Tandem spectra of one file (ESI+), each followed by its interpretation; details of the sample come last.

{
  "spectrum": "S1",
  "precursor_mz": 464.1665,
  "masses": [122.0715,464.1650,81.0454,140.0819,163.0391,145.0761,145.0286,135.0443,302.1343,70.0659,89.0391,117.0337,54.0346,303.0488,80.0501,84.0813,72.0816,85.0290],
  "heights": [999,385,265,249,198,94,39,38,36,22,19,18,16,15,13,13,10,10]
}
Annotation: Candidate ion formulas, none certain: C21H26N3O9+ (87% of fragment height). Top candidate: [M+H]+ of C21H25N3O9. Assuming C21H26N3O9+: assigned ions: 163.0391 C9H7O3+, 145.0761 C9H9N2+, 140.0819 C6H10N3O+, 122.0715 C6H8N3+, 81.0454 C4H5N2+. CE 27.5.

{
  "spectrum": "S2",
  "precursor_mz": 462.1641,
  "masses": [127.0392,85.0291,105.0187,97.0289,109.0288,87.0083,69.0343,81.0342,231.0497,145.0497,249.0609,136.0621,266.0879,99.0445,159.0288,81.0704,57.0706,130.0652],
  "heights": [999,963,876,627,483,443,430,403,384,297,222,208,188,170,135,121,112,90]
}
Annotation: Small ions: 145.0497 C6H9O4+, 136.0621 C5H6N5+, 130.0652 C9H8N+, 127.0392 C6H7O3+, 109.0288 C6H5O2+, 105.0187 C3H5O4+, 99.0445 C5H7O2+, 97.0289 C5H5O2+, 87.0083 C3H3O3+, 85.0291 C4H5O2+, 81.0704 C6H9+. Often a marker: 136.0621 (protonated adenine); isomers are possible. CE 27.5.

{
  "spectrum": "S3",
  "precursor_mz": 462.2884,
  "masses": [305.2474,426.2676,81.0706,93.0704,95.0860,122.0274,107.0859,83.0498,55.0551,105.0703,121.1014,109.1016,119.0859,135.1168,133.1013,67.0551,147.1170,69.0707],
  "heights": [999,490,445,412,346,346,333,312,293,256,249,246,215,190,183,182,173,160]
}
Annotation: Neutral losses: 2 H2O to 426.2676. Small ions: 147.1170 C11H15+, 135.1168 C10H15+, 133.1013 C10H13+, 121.1014 C9H13+, 119.0859 C9H11+, 109.1016 C8H13+, 107.0859 C8H11+, 105.0703 C8H9+, 95.0860 C7H11+, 93.0704 C7H9+, 83.0498 C5H7O+. CE 27.5.

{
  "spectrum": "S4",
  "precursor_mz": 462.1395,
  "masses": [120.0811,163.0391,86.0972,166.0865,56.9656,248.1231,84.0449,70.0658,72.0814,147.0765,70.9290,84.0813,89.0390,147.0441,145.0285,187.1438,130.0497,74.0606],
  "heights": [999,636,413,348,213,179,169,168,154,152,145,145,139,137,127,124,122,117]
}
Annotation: Small ions: 147.0765 C5H11N2O3+, 130.0497 C5H8NO3+, 120.0811 C8H10N+, 89.0390 C7H5+, 84.0813 C5H10N+, 84.0449 C4H6NO+, 74.0606 C3H8NO+, 72.0814 C4H10N+. Often a marker: 120.0811 (phenylalanine immonium), 84.0449 (glutamate or glutamine fragment); isomers are possible. CE 27.5.

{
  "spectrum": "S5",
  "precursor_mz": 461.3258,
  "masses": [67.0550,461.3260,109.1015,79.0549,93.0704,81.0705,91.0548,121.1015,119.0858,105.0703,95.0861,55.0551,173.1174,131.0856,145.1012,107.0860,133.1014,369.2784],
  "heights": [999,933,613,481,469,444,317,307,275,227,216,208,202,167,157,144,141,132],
  "annotation": ["C5H7+","precursor","C8H13+","C6H7+","C7H9+","C6H9+","C7H7+","C9H13+","C9H11+","C8H9+","C7H11+","C4H7+","C9H17O3+","C10H11+","C11H13+","C8H11+","C10H13+",""]
}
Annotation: Best ion formula, uncertain: C28H45O5+. CE 27.5.

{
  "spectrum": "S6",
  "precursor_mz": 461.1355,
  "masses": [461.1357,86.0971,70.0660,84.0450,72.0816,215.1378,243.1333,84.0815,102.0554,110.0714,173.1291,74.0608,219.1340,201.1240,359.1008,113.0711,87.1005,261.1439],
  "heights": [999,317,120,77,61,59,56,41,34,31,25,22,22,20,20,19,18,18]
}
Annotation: Small ions: 173.1291 C8H17N2O2+, 113.0711 C5H9N2O+, 110.0714 C5H8N3+, 102.0554 C4H8NO2+, 86.0971 C5H12N+, 84.0450 C4H6NO+. Often a marker: 86.0971 (leucine or isoleucine immonium), 84.0450 (glutamate or glutamine fragment); isomers are possible. CE 27.5.

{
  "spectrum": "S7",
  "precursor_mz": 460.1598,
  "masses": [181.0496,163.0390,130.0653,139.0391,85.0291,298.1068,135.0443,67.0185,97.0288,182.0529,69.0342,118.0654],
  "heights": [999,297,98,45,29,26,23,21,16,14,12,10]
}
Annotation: Candidate ion formulas, none certain: C23H26NO9+ (83% of fragment height). Assuming C23H26NO9+: fragments: 181.0496 C9H9O4+, 163.0390 C9H7O3+, 139.0391 C7H7O3+, 130.0653 C9H8N+. CE 27.5.

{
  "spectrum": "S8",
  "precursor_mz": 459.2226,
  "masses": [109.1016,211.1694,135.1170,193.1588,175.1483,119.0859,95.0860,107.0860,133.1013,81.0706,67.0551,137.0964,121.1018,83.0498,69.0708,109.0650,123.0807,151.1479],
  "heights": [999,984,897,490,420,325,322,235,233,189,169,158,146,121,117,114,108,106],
  "annotation": ["C8H13+","C13H23O2+","C10H15+","C13H21O+","C13H19+","C9H11+","C7H11+","C8H11+","C10H13+","C6H9+","C5H7+","C9H13O+","C9H13+","C5H7O+","C5H9+","C7H9O+","C8H11O+","C11H19+"]
}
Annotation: Tentatively CC1=CC(=O)CC(C)(C)C1CCC(C)OC1OC(COC(=O)CC(=O)O)C(O)C(O)C1O or a related isomer (C22H34O10, [M+H]+). Likely class: Fatty Acyls. Confidence 0.68. CE 27.5.
Candidates for C22H34O10 [M+H]+, with the chance of each: CC1=CC(=O)CC(C)(C)C1CCC(C)OC1OC(COC(=O)CC(=O)O)C(O)C(O)C1O, p=0.68 | other, p=0.32

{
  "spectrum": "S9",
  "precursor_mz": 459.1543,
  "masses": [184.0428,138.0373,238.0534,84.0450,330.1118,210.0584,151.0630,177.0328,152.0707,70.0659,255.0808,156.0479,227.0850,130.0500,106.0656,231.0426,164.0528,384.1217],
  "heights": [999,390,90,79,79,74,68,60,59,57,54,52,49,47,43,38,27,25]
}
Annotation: Candidate ion formulas, none certain: C18H27N4O8S+ (93% of fragment height). Small ions: 152.0707 C8H10NO2+, 84.0450 C4H6NO+. CE 27.5.

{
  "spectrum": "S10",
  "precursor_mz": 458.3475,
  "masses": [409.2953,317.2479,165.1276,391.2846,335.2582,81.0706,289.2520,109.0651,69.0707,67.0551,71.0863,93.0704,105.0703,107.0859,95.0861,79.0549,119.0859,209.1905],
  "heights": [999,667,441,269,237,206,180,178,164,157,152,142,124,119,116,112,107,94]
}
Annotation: Candidate ion formulas, none certain: C25H48NO6+ (59% of fragment height). Small ions: 165.1276 C11H17O+, 119.0859 C9H11+, 109.0651 C7H9O+, 107.0859 C8H11+, 105.0703 C8H9+, 95.0861 C7H11+, 93.0704 C7H9+. CE 27.5.

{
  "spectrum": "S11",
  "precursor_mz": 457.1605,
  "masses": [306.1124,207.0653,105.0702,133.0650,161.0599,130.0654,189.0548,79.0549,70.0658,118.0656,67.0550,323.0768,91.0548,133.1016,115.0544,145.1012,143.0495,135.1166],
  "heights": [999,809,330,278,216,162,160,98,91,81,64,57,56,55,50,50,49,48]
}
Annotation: Candidate ion formulas, none certain: C23H25N2O8+ (85% of fragment height). Top candidate: [M+H]+ of C23H24N2O8. Assuming C23H25N2O8+: assigned ions: 323.0768 C15H15O8+, 306.1124 C19H16NO3+, 207.0653 C11H11O4+, 189.0548 C11H9O3+, 161.0599 C10H9O2+, 145.1012 C11H13+, 143.0495 C10H7O+, 135.1166 C10H15+, 133.1016 C10H13+, 133.0650 C9H9O+, 130.0654 C9H8N+, 118.0656 C8H8N+, 115.0544 C9H7+, 105.0702 C8H9+, 91.0548 C7H7+, 79.0549 C6H7+, 70.0658 C4H8N+, 67.0550 C5H7+. CE 27.5.

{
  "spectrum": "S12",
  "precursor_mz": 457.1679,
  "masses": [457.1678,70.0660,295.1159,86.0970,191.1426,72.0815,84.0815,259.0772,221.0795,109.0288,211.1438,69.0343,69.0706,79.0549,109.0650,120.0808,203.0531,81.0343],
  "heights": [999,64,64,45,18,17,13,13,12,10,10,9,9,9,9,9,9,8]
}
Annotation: Neutral losses: C6H10O5 to 295.1159. Small ions: 120.0808 C8H10N+, 109.0650 C7H9O+, 109.0288 C6H5O2+, 86.0970 C5H12N+, 79.0549 C6H7+. Often a marker: 86.0970 (leucine or isoleucine immonium); isomers are possible. CE 27.5.

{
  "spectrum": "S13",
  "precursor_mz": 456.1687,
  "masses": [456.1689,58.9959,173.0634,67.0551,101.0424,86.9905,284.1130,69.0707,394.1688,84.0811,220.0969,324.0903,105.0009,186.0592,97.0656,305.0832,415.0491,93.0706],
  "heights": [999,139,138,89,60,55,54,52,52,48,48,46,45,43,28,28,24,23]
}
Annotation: Small ions: 93.0706 C7H9+, 84.0811 C5H10N+. Often a marker: 84.0811 (lysine or pipecolate immonium); isomers are possible. CE 27.5.

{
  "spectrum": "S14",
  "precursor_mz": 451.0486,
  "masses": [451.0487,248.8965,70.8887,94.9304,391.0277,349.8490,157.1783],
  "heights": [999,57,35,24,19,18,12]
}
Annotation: Reads as inorganic or metal-containing ion. Confidence 0.80. CE 27.5.

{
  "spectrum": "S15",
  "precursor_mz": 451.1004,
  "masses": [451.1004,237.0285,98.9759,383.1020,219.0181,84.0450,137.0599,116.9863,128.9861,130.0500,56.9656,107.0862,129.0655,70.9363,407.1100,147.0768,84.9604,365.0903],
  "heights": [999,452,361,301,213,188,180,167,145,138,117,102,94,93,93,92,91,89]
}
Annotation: Probably not a sample metabolite as such: calcium adduct ion, CaC15H25NO12+. Confidence 0.51. CE 27.5.

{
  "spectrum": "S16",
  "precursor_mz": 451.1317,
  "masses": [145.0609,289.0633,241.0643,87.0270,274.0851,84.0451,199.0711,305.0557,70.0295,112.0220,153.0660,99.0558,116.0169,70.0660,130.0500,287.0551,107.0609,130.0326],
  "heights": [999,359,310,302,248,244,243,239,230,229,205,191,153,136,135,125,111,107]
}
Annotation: Small ions: 153.0660 C7H9N2O2+, 145.0609 C5H9N2O3+, 130.0500 C5H8NO3+, 107.0609 C6H7N2+, 99.0558 C4H7N2O+. CE 27.5.

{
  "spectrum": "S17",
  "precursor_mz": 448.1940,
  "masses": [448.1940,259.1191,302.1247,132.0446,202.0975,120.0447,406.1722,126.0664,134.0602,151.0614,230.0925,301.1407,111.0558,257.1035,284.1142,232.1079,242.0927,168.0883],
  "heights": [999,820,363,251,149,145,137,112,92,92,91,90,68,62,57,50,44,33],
  "annotation": ["precursor","","C14H16N5O3+ loss of C5H10N2O3","C8H6NO+","C11H12N3O+","C7H6NO+","C18H24N5O6+ loss of CH2N2","C5H8N3O+","C8H8NO+","","C12H12N3O2+","","C5H7N2O+","","","C12H14N3O2+","C13H12N3O2+","C6H10N5O+"]
}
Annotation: [M+H]+ of C19H25N7O6; best candidate, uncertain: NC1=NC2NCC(CNc3ccc(C(=O)NC(CCC(=O)O)C(=O)O)cc3)NC2C(=O)N1. Likely class: Carboxylic acids and derivatives. Confidence 0.57. CE 27.5.
Candidates for C19H25N7O6 [M+H]+, with the chance of each: NC1=NC2NCC(CNc3ccc(C(=O)NC(CCC(=O)O)C(=O)O)cc3)NC2C(=O)N1, p=0.57 | other, p=0.43

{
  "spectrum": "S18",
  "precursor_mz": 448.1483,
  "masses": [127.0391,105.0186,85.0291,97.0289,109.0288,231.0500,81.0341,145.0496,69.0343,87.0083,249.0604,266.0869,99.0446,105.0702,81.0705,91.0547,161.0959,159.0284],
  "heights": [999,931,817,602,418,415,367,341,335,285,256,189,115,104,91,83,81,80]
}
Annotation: Candidate ion formulas, none certain: C15H30NO12S+ (84% of fragment height); C17H27N3O9P+ (87% of fragment height). Small ions: 145.0496 C6H9O4+, 127.0391 C6H7O3+, 109.0288 C6H5O2+, 105.0702 C8H9+, 105.0186 C3H5O4+, 99.0446 C5H7O2+, 97.0289 C5H5O2+, 91.0547 C7H7+, 87.0083 C3H3O3+, 85.0291 C4H5O2+, 81.0705 C6H9+, 81.0341 C5H5O+. CE 27.5.

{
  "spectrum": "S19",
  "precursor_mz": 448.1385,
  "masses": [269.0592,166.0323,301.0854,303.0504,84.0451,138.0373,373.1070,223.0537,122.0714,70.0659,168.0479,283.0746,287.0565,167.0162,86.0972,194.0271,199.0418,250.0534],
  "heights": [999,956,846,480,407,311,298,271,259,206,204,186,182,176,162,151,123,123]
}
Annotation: Candidate ion formulas, none certain: C17H26N3O9S+ (92% of fragment height). Assuming C17H26N3O9S+: main product ions: 373.1070 C15H21N2O7S+, 301.0854 C12H17N2O5S+, 287.0565 C15H11O6+, 283.0746 C12H15N2O4S+, 269.0592 C11H13N2O4S+, 250.0534 C12H12NO3S+, 223.0537 C10H11N2O2S+, 194.0271 C9H8NO2S+, 168.0479 C8H10NOS+, 167.0162 C8H7O2S+, 166.0323 C8H8NOS+, 138.0373 C7H8NS+, 122.0714 C6H8N3+, 86.0972 C5H12N+, 84.0451 C4H6NO+, 70.0659 C4H8N+. Neutral losses: C2H5NO2 to 373.1070. CE 27.5.

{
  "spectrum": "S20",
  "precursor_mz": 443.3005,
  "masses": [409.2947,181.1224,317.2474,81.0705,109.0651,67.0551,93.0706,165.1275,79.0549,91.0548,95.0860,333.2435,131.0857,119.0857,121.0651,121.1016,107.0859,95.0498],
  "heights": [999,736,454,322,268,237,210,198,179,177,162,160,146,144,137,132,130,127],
  "annotation": ["","C11H17O2+","C21H33O2+ loss of C3H10O5","C6H9+","C7H9O+","C5H7+","C7H9+","C11H17O+","C6H7+","C7H7+","C7H11+","C21H33O3+ loss of C3H10O4","C10H11+","C9H11+","C8H9O+","C9H13+","C8H11+","C6H7O+"]
}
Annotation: Best ion formula, uncertain: C24H43O7+. Confidence 0.57. CE 27.5.

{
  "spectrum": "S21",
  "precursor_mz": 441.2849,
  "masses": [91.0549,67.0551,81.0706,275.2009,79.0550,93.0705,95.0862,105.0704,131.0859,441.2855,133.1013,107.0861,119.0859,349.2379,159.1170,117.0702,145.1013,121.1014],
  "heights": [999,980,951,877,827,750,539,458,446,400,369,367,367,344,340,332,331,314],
  "annotation": ["C7H7+","C5H7+","C6H9+","C18H27O2+ loss of C6H14O5","C6H7+","C7H9+","C7H11+","C8H9+","C10H11+","precursor","C10H13+","C8H11+","C9H11+","C21H33O4+ loss of C3H8O3","C12H15+","C9H9+","C11H13+","C9H13+"]
}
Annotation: C24H41O7+; most likely C24H40O7 as [M+H]+. No structure assigned. Confidence 0.72. CE 27.5.

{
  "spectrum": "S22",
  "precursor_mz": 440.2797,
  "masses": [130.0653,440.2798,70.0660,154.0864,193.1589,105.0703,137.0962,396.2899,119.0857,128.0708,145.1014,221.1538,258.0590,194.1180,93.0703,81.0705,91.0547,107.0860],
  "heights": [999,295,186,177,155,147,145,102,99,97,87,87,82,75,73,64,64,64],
  "annotation": ["C9H8N+","precursor","C4H8N+","C8H12NO2+","C13H21O+","C8H9+","C9H13O+","C26H38NO2+ loss of CO2","C9H11+","C6H10NO2+","C11H13+","C14H21O2+","","C11H16NO2+","C7H9+","C6H9+","C7H7+","C8H11+"]
}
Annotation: Best ion formula, uncertain: C27H38NO4+. Confidence 0.89. CE 27.5.

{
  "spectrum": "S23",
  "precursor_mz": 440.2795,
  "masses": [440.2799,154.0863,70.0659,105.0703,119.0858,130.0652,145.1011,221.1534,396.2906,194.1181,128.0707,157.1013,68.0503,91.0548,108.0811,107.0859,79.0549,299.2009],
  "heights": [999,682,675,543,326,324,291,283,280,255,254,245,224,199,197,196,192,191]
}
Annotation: Neutral losses: CO2 to 396.2906. Small ions: 157.1013 C12H13+, 154.0863 C8H12NO2+, 145.1011 C11H13+, 130.0652 C9H8N+, 128.0707 C6H10NO2+, 119.0858 C9H11+, 108.0811 C7H10N+, 107.0859 C8H11+, 105.0703 C8H9+, 91.0548 C7H7+. Often a marker: 130.0652 (indole methylene), 91.0548 (benzyl or tropylium); isomers are possible. CE 27.5.

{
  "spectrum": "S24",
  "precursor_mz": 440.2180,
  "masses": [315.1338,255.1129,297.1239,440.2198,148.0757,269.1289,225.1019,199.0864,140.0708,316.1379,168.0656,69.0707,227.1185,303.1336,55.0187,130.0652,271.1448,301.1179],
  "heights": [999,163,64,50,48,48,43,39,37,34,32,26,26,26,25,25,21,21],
  "annotation": ["C17H19N2O4+ loss of C7H11NO","C15H15N2O2+ loss of C9H15NO3","C17H17N2O3+ loss of C7H13NO2","precursor","C9H10NO+","C16H17N2O2+ loss of C8H13NO3","C14H13N2O+","","","","","","","","","","",""]
}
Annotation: Best ion formula, uncertain: C24H30N3O5+. Confidence 0.69. CE 27.5.

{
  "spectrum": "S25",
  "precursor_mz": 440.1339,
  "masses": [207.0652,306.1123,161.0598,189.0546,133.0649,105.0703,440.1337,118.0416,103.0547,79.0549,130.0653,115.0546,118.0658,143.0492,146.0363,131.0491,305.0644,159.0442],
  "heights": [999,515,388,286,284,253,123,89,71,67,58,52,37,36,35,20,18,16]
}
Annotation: Candidate ion formulas, none certain: C23H22NO8+ (90% of fragment height). Assuming C23H22NO8+: fragment formulas: 306.1123 C19H16NO3+, 207.0652 C11H11O4+, 189.0546 C11H9O3+, 161.0598 C10H9O2+, 133.0649 C9H9O+, 130.0653 C9H8N+, 115.0546 C9H7+, 105.0703 C8H9+, 103.0547 C8H7+, 79.0549 C6H7+. CE 27.5.

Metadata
Source given for the study: Raphanus sativus
Instrument: Q Exactive
Title: Reference metabolome of Raphanus sativus, several tissues, redundant spectra removed
